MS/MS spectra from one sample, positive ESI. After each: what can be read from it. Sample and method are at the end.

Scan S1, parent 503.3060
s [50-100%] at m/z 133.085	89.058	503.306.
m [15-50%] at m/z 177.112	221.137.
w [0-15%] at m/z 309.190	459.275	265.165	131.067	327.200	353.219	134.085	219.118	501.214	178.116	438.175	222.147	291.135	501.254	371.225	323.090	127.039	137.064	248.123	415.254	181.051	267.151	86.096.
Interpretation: Likely undecaethylene glycol, OCCOCCOCCOCCOCCOCCOCCOCCOCCOCCOCCO (C22H46O12, [M+H]+). Likely class: Organooxygen compounds. A better scan would help confirm this. (p = 0.78). RT = 2.6 min.
Fragment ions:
89.058 = C4H9O2+
133.085 = C6H13O3+
221.137 = C10H21O5+
309.190 = C14H29O7+
327.200 = C14H31O8+
459.275 = C20H43O11+ (C2H4O lost)
503.306 = precursor
Chance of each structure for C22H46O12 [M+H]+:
undecaethylene glycol, OCCOCCOCCOCCOCCOCCOCCOCCOCCOCCOCCO 0.78
other 0.22

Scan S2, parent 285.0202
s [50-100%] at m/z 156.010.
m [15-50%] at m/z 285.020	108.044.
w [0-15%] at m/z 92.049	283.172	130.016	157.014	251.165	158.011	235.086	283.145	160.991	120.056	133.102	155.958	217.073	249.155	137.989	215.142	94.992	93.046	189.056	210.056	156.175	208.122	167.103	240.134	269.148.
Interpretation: Likely Sulfachloropyridazine, Nc1ccc(S(=O)(=O)Nc2ccc(Cl)nn2)cc1 (C10H9ClN4O2S, [M+H]+). (p = 0.88). RT = 2.5 min.
Fragment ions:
92.049 = C6H6N+
108.044 = C6H6NO+
130.016 = C4H5ClN3+
156.010 = C6H6NO2S+
285.020 = precursor
Chance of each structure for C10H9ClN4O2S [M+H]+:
Sulfachloropyridazine, Nc1ccc(S(=O)(=O)Nc2ccc(Cl)nn2)cc1 0.88
Sulfaclozine, Nc1ccc(S(=O)(=O)Nc2cncc(Cl)n2)cc1 0.04
other 0.08

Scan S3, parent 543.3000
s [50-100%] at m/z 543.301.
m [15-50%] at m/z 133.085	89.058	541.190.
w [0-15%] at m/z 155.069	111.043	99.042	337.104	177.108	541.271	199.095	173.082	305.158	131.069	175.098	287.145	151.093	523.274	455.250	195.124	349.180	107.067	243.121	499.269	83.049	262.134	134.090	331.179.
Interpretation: Ion formula probably C24H47O13+. A better scan would help confirm this. RT = 2.6 min

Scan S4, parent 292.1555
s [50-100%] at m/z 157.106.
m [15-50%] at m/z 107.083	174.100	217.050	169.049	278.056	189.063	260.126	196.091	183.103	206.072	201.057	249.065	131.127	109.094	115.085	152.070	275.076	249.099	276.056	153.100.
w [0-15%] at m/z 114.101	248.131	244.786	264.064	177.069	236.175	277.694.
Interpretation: Ion formula probably C16H22NO4+. A better scan would help confirm this. RT = 2.5 min

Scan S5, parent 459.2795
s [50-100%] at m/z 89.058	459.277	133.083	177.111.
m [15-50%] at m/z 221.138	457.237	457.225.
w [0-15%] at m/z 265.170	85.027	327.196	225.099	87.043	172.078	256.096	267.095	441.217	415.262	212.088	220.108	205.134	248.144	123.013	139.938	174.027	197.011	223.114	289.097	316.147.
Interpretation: The ion is C20H43O11+. RT = 2.6 min

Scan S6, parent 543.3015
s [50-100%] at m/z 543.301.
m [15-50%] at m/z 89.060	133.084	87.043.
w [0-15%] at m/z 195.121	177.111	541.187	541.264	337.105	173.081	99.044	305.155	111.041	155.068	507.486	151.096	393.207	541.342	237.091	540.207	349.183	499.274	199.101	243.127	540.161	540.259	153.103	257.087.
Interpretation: Ion formula probably C24H47O13+. RT = 2.6 min

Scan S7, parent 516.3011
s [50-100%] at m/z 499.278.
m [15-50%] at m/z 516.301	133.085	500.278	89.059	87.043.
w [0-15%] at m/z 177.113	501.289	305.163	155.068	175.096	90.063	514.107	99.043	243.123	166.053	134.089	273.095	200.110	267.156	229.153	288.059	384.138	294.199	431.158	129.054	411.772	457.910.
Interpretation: C22H46NO12+; most likely C22H42O12 as [M+NH4]+. No structure assigned. RT = 2.5 min

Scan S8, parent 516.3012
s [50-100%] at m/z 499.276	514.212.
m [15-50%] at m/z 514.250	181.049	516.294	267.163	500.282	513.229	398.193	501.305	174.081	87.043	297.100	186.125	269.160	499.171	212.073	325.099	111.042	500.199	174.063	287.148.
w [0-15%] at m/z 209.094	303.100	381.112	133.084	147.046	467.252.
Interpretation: Ion formula probably C22H46NO12+. A better scan would help confirm this. RT = 2.5 min

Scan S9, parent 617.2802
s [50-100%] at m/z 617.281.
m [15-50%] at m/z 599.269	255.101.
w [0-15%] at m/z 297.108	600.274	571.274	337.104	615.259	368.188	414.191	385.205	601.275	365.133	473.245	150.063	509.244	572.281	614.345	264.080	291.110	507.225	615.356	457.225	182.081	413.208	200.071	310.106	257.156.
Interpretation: Losses from the precursor: H2O to 599.269, CH2O2 to 571.274. RT = 2.6 min

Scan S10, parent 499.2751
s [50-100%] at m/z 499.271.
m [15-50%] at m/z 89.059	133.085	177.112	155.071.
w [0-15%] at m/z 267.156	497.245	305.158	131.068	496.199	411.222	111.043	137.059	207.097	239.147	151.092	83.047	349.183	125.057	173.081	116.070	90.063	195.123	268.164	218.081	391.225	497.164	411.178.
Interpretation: Ion formula probably C22H43O12+. (p = 0.59). RT = 2.5 min.
Fragment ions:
89.059 = C4H9O2+
111.043 = C6H7O2+
133.085 = C6H13O3+
137.059 = C8H9O2+
173.081 = C8H13O4+
177.112 = C8H17O4+
239.147 = C10H23O6+
267.156 = C15H23O4+
305.158 = C14H25O7+
349.183 = C16H29O8+
411.222 = C18H35O10+ (C4H8O2 lost)
499.271 = precursor
Chance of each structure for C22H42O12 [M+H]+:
O=C(CCCCC(=O)OCCOCCOCCOCCO)OCCOCCOCCOCCO 0.14
O=C(O)CCCCC(=O)OCCOCCOCCOCCOCCOCCOCCOCCO 0.06
CC(=O)OCCOCCOCCOCCOCCOCCOCCOCCOCCOC(C)=O 0.05
COC(=O)CCOCCOCCOCCOCCOCCOCCOCCOCCOC(C)=O 0.03
other 0.72

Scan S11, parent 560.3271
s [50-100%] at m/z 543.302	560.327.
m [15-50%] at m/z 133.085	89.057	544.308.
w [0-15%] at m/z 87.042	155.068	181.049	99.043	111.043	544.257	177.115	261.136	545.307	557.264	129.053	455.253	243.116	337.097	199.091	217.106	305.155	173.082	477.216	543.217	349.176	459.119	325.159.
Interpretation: Ion formula probably C24H50NO13+. This ion alone may not settle the call. RT = 2.6 min

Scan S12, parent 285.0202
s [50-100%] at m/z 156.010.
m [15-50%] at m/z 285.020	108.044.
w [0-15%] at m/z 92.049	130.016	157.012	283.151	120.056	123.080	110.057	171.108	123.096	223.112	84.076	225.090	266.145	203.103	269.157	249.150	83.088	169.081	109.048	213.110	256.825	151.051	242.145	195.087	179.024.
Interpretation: Likely Sulfachloropyridazine, Nc1ccc(S(=O)(=O)Nc2ccc(Cl)nn2)cc1 (C10H9ClN4O2S, [M+H]+). A better scan would help confirm this. (p = 0.74). RT = 2.6 min.
Fragment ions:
92.049 = C6H6N+
108.044 = C6H6NO+
130.016 = C4H5ClN3+
156.010 = C6H6NO2S+
285.020 = precursor
Chance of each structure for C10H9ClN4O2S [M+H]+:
Sulfachloropyridazine, Nc1ccc(S(=O)(=O)Nc2ccc(Cl)nn2)cc1 0.74
Sulfaclozine, Nc1ccc(S(=O)(=O)Nc2cncc(Cl)n2)cc1 0.14
other 0.12

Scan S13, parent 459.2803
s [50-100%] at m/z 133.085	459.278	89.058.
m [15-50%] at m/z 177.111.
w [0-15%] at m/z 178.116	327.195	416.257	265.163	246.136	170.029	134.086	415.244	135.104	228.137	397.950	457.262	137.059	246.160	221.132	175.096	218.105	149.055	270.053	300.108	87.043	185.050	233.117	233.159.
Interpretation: Likely decaethylene glycol, OCCOCCOCCOCCOCCOCCOCCOCCOCCOCCO (C20H42O11, [M+H]+). (p = 0.80). RT = 2.5 min.
Fragment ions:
87.043 = C4H7O2+
89.058 = C4H9O2+
133.085 = C6H13O3+
137.059 = C8H9O2+
175.096 = C8H15O4+
177.111 = C8H17O4+
221.132 = C17H17+
233.117 = C14H17O3+
265.163 = C12H25O6+
459.278 = precursor
Chance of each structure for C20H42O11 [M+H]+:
decaethylene glycol, OCCOCCOCCOCCOCCOCCOCCOCCOCCOCCO 0.80
other 0.20

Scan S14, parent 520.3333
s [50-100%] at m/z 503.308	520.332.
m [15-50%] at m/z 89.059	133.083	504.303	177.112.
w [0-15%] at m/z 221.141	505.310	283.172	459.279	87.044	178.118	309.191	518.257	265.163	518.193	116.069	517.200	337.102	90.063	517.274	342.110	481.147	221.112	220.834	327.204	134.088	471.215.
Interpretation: The ion is C22H50NO12+. A better scan would help confirm this. RT = 2.6 min

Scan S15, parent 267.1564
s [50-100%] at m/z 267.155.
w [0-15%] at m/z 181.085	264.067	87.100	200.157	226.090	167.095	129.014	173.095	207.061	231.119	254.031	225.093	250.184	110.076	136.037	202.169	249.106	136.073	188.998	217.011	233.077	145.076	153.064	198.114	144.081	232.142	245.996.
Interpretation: The ion is C13H24NaO4+. A better scan would help confirm this. RT = 2.5 min

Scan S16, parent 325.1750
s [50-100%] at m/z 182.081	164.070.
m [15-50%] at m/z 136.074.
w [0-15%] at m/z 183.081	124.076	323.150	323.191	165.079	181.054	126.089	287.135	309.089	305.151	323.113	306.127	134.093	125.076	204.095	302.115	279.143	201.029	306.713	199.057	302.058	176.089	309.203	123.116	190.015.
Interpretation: Ion formula probably C16H25N2O5+. A better scan would help confirm this. (p = 0.80). RT = 2.6 min.
Fragment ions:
124.076 = C7H10NO+
164.070 = C9H10NO2+
182.081 = C9H12NO3+

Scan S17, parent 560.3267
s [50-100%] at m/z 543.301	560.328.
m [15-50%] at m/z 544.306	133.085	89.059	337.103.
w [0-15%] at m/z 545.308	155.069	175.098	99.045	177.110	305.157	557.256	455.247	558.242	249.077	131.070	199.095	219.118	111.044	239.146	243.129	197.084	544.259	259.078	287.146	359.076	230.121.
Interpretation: C24H50NO13+; most likely C24H46O13 as [M+NH4]+. No structure assigned. (p = 0.90). RT = 2.6 min.
Fragment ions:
89.059 = C4H9O2+
133.085 = C6H13O3+
155.069 = C8H11O3+
177.110 = C8H17O4+
305.157 = C14H25O7+
455.247 = C20H39O11+
543.301 = C24H47O13+ (NH3 lost)
560.328 = precursor

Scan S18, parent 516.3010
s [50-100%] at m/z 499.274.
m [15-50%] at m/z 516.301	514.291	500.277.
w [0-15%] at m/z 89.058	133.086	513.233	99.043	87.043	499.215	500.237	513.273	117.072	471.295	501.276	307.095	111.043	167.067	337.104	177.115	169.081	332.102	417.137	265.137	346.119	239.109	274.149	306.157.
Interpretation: C22H46NO12+; most likely C22H42O12 as [M+NH4]+. No structure assigned. A better scan would help confirm this. (p = 0.77). RT = 2.5 min.
Fragment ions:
87.043 = C4H7O2+
89.058 = C4H9O2+
99.043 = C5H7O2+
111.043 = C6H7O2+
133.086 = C6H13O3+
499.274 = C22H43O12+ (NH3 lost)
516.301 = precursor
Chance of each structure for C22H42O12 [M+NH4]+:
OCCOCCOCCOCCOC1COC2C(OCCOCCOCCOCCO)COC12 0.33
O=C(CCCCC(=O)OCCOCCOCCOCCO)OCCOCCOCCOCCO 0.05
other 0.62

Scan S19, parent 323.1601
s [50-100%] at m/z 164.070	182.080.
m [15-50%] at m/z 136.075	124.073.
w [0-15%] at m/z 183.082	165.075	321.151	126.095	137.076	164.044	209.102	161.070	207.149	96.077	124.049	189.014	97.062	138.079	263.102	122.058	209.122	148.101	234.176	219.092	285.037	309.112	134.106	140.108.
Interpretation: C16H23N2O5+; most likely C16H22N2O5 as [M+H]+. No structure assigned. A better scan would help confirm this. (p = 0.70). RT = 2.6 min.
Fragment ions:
136.075 = C8H10NO+
164.070 = C9H10NO2+
182.080 = C9H12NO3+

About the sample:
Organism: Homo sapiens
Instrument: maXis
Study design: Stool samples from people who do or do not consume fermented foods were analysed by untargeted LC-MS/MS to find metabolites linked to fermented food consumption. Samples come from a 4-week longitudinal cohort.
Material: feces
Study: Danone fermentation study
